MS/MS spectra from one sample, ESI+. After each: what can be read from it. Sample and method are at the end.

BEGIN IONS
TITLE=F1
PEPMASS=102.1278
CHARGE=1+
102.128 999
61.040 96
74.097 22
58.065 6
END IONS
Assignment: The ion is C6H16N+. RT = 8.4 min Collision energy 35.

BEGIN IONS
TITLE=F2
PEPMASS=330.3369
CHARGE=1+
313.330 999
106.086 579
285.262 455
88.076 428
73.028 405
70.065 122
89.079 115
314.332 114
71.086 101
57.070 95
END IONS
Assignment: Ion formula probably C20H44NO2+. Some main peaks are unassigned, so the spectrum may be mixed. RT = 8.4 min Collision energy 35.

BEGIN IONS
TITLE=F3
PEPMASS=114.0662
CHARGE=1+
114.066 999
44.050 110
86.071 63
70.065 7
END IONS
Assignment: Likely formula C4H7N3O ([M+H]+, ion C4H8N3O+). Confidence 0.76. RT = 8.4 min Collision energy 35.
Ranked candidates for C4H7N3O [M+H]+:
- Creatinine, CN1CC(=O)NC1=N, p=0.36
- other, p=0.64
Fragment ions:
- m/z 44.050 C2H6N+
- m/z 86.071 C3H8N3+
- m/z 114.066 C4H8N3O+ (precursor)

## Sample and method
MS platform: Thermo Orbitrap Exploris 480
Sample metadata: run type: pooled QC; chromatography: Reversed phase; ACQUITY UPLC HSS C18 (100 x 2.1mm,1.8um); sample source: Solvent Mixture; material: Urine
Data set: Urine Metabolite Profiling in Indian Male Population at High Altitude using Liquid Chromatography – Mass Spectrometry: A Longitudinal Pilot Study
